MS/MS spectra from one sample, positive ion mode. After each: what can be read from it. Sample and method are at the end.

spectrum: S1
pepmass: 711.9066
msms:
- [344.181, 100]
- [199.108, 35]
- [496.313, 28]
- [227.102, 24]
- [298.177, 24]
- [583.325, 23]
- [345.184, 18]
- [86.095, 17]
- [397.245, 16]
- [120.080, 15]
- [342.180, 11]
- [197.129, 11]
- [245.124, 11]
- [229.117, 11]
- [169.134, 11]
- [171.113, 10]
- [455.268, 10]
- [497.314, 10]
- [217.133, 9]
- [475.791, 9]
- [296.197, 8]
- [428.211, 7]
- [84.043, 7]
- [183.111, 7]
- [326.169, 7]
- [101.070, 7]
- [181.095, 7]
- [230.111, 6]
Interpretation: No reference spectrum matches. No confident formula. Small ions: 101.070 C4H9N2O+, 86.095 C5H12N+. Observed at 2.9 min.

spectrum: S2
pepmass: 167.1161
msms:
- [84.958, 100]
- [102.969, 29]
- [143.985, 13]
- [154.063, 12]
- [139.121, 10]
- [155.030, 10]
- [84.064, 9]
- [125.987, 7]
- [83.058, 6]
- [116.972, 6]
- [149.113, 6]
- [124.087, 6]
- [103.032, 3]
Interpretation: Tentative composition C9H15N2O+. A better scan would help confirm this. Much of the strong signal is not assigned to this ion. Observed at 11.0 min.

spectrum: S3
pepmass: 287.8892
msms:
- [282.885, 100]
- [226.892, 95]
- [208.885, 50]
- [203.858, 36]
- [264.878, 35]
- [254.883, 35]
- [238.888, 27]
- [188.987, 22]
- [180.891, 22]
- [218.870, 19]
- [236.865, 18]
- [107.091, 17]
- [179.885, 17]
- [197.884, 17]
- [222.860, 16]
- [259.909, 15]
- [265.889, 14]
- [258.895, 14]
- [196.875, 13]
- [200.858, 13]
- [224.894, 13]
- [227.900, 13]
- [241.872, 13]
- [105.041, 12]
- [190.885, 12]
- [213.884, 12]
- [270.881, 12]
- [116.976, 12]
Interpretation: Reads as inorganic or metal-containing ion. A better scan would help confirm this. Estimated probability 0.78. Observed at 10.3 min.

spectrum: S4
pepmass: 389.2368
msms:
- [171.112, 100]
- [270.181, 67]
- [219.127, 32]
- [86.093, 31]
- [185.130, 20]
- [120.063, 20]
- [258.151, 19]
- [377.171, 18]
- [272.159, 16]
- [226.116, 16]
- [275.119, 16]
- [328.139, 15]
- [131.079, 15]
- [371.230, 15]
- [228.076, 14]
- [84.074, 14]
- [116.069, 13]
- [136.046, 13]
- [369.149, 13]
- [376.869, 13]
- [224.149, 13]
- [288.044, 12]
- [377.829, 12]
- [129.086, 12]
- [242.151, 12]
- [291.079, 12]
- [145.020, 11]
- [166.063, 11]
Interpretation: Likely formula C17H32N4O6 ([M+H]+, ion C17H33N4O6+). A better scan would help confirm this. Estimated probability 0.87. Observed at 1.8 min.
Annotated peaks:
- 171.112 = C8H15N2O2+
- 185.130 = C14H17+
- 224.149 = C9H22NO5+ (loss of C8H11N3O)
- 226.116 = C10H16N3O3+ (loss of C7H17NO3)
- 258.151 = C16H20NO2+ (loss of CH13N3O4)
- 270.181 = C13H24N3O3+ (loss of C4H9NO3)
- 272.159 = C12H22N3O4+ (loss of C5H11NO2)
- 371.230 = C17H31N4O5+ (loss of H2O)

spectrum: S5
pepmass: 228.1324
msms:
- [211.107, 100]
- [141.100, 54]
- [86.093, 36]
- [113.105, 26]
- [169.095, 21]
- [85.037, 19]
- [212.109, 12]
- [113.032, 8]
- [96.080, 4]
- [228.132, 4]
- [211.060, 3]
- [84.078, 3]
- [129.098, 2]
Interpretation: Likely formula C10H17N3O3 ([M+H]+, ion C10H18N3O3+). A better scan would help confirm this. Estimated probability 0.86. Observed at 0.8 min.
Annotated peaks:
- 96.080 = C6H10N+ (loss of C4H8N2O3)
- 141.100 = C7H13N2O+ (loss of C3H5NO2)
- 169.095 = C8H13N2O2+ (loss of C2H5NO)
- 211.107 = C10H15N2O3+ (loss of NH3)
- 228.132 = precursor
Possible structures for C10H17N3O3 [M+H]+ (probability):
- CC(C)CC1NC(=O)C(CC(N)=O)NC1=O, p=27%
- Cordycedipeptide A, CCC(C)C1NC(=O)C(CC(N)=O)NC1=O, p=11%
- other, p=62%

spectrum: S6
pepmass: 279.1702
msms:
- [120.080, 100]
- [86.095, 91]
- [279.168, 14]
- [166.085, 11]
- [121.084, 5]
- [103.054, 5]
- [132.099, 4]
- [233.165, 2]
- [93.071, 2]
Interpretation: [M+H]+ of C15H22N2O3; probably H-Ile-Phe, CCC(C)C(N)C(=O)NC(Cc1ccccc1)C(=O)O or a near isomer. Class: Carboxylic acids and derivatives. Estimated probability 0.73. Observed at 2.5 min.
Annotated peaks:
- 86.095 = C5H12N+ (loss of C10H11NO3)
- 103.054 = C8H7+ (loss of C7H16N2O3)
- 120.080 = C8H10N+ (loss of C7H13NO3)
- 166.085 = C9H12NO2+ (loss of C6H11NO)
Possible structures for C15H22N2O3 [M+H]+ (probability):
- H-Ile-Phe, CCC(C)C(N)C(=O)NC(Cc1ccccc1)C(=O)O, p=35%
- H-Leu-Phe-OH, CC(C)CC(N)C(=O)NC(Cc1ccccc1)C(=O)O, p=22%
- other, p=43%

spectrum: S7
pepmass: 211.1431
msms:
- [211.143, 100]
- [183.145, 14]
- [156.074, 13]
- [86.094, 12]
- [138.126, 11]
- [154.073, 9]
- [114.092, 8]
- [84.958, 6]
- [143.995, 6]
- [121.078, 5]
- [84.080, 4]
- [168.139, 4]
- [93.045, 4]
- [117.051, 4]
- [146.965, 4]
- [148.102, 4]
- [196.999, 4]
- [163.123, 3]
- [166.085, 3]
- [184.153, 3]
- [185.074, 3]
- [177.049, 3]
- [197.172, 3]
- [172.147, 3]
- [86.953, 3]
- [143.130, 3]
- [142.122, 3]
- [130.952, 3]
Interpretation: Tentative composition C11H19N2O2+. A better scan would help confirm this. Observed at 0.6 min.

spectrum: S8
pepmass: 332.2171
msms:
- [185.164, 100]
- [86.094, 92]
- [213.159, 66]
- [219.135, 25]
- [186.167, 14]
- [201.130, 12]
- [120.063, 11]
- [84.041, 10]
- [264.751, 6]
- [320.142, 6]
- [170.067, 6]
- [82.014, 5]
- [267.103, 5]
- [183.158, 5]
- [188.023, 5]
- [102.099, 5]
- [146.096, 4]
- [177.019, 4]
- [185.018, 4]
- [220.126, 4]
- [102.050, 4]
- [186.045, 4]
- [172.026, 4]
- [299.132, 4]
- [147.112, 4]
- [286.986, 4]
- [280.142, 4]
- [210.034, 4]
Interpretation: Likely formula C15H29N3O5 ([M+H]+, ion C15H30N3O5+). Estimated probability 0.81. Observed at 0.8 min.
Annotated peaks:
- 146.096 = C10H12N+ (loss of C5H18N2O5)
- 147.112 = C6H15N2O2+ (loss of C9H15NO3)
- 177.019 = C9H5O4+ (loss of C6H25N3O)
- 185.164 = C10H21N2O+ (loss of C5H9NO4)
- 213.159 = C11H21N2O2+ (loss of C4H9NO3)
- 219.135 = C9H19N2O4+ (loss of C6H11NO)
- 220.126 = C8H18N3O4+ (loss of C7H12O)
Possible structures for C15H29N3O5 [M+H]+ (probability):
- Leu-Val-Thr, CC(C)CC(N)C(=O)NC(C(=O)NC(C(=O)O)C(C)O)C(C)C, p=15%
- Ile-Val-Thr, CCC(C)C(N)C(=O)NC(C(=O)NC(C(=O)O)C(C)O)C(C)C, p=8%
- other, p=77%

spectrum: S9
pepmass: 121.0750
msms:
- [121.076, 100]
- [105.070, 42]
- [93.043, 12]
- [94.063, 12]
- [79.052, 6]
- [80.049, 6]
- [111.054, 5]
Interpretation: Tentative composition C7H9N2+. Another ion of the same compound would help confirm this. Observed at 0.8 min.

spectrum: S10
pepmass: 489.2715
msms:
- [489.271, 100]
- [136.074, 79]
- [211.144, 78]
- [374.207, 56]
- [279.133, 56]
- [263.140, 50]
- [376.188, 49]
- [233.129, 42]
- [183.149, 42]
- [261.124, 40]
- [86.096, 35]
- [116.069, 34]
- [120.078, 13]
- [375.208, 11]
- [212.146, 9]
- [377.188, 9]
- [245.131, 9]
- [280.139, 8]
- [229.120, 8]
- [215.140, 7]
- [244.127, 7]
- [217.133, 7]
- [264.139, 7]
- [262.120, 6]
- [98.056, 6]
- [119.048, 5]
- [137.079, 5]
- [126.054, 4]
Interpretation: Tentatively CC(C)CC(N)C(=O)N1CCCC1C(=O)NC(Cc1ccc(O)cc1)C(=O)N1CCCC1C(=O)O or a related isomer (C25H36N4O6, [M+H]+). Estimated probability 0.52. Observed at 2.5 min.
Annotated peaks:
- 86.096 = C5H12N+
- 119.048 = C8H7O+
- 126.054 = C6H8NO2+
- 183.149 = C10H19N2O+
- 211.144 = C11H19N2O2+
- 217.133 = C13H17N2O+
- 229.120 = C15H17O2+
- 233.129 = C13H17N2O2+
- 244.127 = C10H18N3O4+
- 245.131 = C19H17+
- 261.124 = C14H17N2O3+
- 264.139 = C18H18NO+
- 279.133 = C14H19N2O4+
- 374.207 = C20H28N3O4+ (loss of C5H9NO2)
- 377.188 = C23H25N2O3+ (loss of C2H12N2O3)
- 489.271 = precursor
Possible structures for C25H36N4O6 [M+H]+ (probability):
- CC(C)CC(N)C(=O)N1CCCC1C(=O)NC(Cc1ccc(O)cc1)C(=O)N1CCCC1C(=O)O, p=34%
- CCC(C)C(N)C(=O)N1CCCC1C(=O)NC(Cc1ccc(O)cc1)C(=O)N1CCCC1C(=O)O (in silico), p=6%
- other, p=60%

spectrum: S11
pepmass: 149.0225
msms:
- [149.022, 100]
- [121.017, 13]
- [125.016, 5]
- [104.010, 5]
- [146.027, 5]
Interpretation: Tentative composition C8H5O3+. Possibly formed in the source. Observed at 3.6 min.

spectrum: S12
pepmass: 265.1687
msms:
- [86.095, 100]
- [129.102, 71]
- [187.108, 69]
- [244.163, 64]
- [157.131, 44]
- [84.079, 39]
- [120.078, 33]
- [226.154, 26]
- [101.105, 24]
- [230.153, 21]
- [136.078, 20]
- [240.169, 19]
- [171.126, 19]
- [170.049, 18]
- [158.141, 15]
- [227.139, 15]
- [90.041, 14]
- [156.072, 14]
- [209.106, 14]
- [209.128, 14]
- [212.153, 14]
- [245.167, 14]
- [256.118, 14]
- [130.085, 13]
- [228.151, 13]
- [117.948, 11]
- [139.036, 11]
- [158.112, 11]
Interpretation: Tentative composition C16H22N2Na+. Another ion of the same compound would help confirm this. Much of the strong signal is not assigned to this ion. Observed at 1.1 min.

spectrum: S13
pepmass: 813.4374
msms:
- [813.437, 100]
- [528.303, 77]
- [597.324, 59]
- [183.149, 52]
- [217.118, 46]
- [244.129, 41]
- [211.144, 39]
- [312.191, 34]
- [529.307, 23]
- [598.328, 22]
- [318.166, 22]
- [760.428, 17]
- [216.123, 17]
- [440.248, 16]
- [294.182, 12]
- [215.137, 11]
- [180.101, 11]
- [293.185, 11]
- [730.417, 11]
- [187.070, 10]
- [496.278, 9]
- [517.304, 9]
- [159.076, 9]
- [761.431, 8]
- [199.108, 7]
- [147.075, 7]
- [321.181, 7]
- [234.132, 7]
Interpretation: Likely formula C36H60N8O13 ([M+H]+, ion C36H61N8O13+). Estimated probability 0.84. Observed at 2.5 min.
Annotated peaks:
- 159.076 = C6H11N2O3+
- 180.101 = C10H14NO2+
- 183.149 = C10H19N2O+
- 199.108 = C9H15N2O3+
- 211.144 = C11H19N2O2+
- 813.437 = precursor

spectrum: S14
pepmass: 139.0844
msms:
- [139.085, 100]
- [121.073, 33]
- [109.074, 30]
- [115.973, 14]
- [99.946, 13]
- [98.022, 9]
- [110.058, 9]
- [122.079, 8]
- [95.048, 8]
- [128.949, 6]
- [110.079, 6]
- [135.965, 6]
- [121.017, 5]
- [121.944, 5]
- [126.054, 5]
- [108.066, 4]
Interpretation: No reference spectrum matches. No confident formula. Neutral losses: H2O to 121.073, CH2O to 109.074. Observed at 1.8 min.

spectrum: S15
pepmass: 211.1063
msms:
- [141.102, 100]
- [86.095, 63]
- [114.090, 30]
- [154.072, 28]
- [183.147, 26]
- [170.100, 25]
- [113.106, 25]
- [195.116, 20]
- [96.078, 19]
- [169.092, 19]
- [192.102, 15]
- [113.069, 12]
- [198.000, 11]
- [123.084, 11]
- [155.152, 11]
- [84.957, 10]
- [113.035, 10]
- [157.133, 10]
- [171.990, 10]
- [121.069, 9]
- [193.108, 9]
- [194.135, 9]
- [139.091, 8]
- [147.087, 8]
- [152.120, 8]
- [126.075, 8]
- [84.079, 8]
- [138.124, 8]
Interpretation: Composition C10H15N2O3+; not identified further. A better scan would help confirm this. Estimated probability 0.97. Observed at 0.8 min.
Annotated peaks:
- 86.095 = C5H12N+ (loss of C5H3NO3)
- 113.035 = C4H5N2O2+ (loss of C6H10O)
- 113.106 = C6H13N2+ (loss of C4H2O3)
- 114.090 = C6H12NO+ (loss of C4H3NO2)
- 141.102 = C7H13N2O+ (loss of C3H2O2)
Possible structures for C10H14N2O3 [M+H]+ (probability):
- 1-acetyl-3-(2-methylpropylidene)piperazine-2,5-dione, CC(=O)N1CC(=O)NC(=CC(C)C)C1=O, p=11%
- other, p=89%

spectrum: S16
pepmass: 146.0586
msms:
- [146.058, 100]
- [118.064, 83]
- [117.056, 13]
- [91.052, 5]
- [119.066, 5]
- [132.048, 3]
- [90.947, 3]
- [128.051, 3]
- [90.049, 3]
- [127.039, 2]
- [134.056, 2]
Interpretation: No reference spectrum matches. Candidate ion formulas, none certain: C9H8NO+ 0.90. Assuming C9H8NO+: fragments: 118.064 C8H8N+, 91.052 C7H7+. Neutral losses: CO to 118.064. Observed at 0.9 min.

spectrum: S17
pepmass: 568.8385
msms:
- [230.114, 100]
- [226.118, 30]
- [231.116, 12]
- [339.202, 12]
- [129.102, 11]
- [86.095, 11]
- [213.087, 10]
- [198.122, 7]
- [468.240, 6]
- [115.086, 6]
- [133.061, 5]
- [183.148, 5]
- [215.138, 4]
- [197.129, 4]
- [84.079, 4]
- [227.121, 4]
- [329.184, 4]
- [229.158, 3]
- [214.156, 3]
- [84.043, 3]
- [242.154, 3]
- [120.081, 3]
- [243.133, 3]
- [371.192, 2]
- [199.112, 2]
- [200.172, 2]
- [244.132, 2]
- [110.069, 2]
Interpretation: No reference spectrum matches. No confident formula. Small ions: 115.086 C5H11N2O+, 86.095 C5H12N+. Observed at 2.6 min.

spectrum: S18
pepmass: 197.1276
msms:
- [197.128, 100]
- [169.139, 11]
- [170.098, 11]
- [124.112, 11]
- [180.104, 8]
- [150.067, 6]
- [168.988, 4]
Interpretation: Tentative composition C10H17N2O2+. A better scan would help confirm this. Observed at 8.4 min.

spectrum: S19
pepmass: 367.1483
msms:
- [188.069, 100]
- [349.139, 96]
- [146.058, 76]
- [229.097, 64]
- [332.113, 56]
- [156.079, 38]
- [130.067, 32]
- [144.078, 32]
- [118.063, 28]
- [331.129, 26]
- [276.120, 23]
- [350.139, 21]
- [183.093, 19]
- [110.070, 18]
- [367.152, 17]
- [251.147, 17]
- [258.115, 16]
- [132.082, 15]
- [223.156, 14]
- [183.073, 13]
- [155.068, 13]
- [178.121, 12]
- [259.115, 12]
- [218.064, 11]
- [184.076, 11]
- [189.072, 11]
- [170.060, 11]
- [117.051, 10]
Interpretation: Tentatively 1-beta-D-Glucopyranosyl-L-tryptophan, NC(Cc1cn(C2OC(CO)C(O)C(O)C2O)c2ccccc12)C(=O)O or a related isomer (C17H22N2O7, [M+H]+). Estimated probability 0.66. Observed at 0.9 min.
Annotated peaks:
- 132.082 = C9H10N+
- 146.058 = C9H8NO+
- 156.079 = C11H10N+
- 170.060 = C11H8NO+ (loss of C6H15NO6)
- 178.121 = C11H16NO+ (loss of C6H7NO6)
- 183.093 = C12H11N2+ (loss of C5H12O7)
- 184.076 = C12H10NO+ (loss of C5H13NO6)
- 188.069 = C11H10NO2+ (loss of C6H13NO5)
- 218.064 = C8H12NO6+ (loss of C9H11NO)
- 229.097 = C13H13N2O2+ (loss of C4H10O5)
- 259.115 = C12H19O6+ (loss of C5H4N2O)
- 331.129 = C17H19N2O5+ (loss of 2 H2O)
- 332.113 = C17H18NO6+ (loss of H2O + NH3)
- 349.139 = C17H21N2O6+ (loss of H2O)
- 367.152 = precursor
Possible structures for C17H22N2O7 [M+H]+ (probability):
- 1-beta-D-Glucopyranosyl-L-tryptophan, NC(Cc1cn(C2OC(CO)C(O)C(O)C2O)c2ccccc12)C(=O)O, p=16%
- Tryptophan 2-C-mannoside, NC(Cc1c(C2OC(CO)C(O)C(O)C2O)[nH]c2ccccc12)C(=O)O, p=4%
- other, p=80%

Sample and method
Instrument: maXis 4G
Study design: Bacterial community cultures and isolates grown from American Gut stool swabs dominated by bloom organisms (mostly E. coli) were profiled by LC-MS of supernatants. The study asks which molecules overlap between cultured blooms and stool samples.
This injection: run type: blank
Study: AMG Bloom Attack
Accession: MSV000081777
